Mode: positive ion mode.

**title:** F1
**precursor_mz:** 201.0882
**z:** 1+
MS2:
{70.066, 23%} = C4H8N+
{72.081, 36%} = C4H10N+
{74.061, 11%} = C3H8NO+
{84.045, 15%} = C4H6NO+
{86.097, 31%} = C5H12N+
{102.055, 15%} = C4H8NO2+ (loss of C4H5NO2)
{110.072, 25%}
{112.076, 27%} = C6H10NO+ (loss of C2H3NO3)
{114.055, 10%} = C5H8NO2+ (loss of C3H5NO2)
{120.081, 63%}
{127.050, 24%} = C5H7N2O2+ (loss of C3H6O2)
{137.071, 10%} = C7H9N2O+ (loss of CH2O2 + H2O)
{142.050, 9%} = C6H8NO3+ (loss of C2H5NO)
{145.101, 14%}
{155.034, 13%} = C7H7O4+ (loss of CH6N2)
{155.081, 82%} = C7H11N2O2+ (loss of CH2O2)
{155.117, 18%}
{156.077, 20%}
{159.077, 13%} = C6H11N2O3+ (loss of C2H2O)
{159.092, 22%}
{159.117, 10%}
{160.062, 11%}
{173.129, 11%}
{182.997, 21%}
{183.078, 16%}
{183.113, 33%}
{184.097, 25%}
{201.088, 100%} = C8H13N2O4+ precursor
//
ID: Ion formula probably C8H13N2O4+. Estimated probability 0.87. Observed at 436 s.

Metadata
Acquired on: Q Exactive
Medium: YMS
Extract: methanol
Run type: medium control
Dataset: Comparative genomics metabolomics analysis of Streptomyces species
Repository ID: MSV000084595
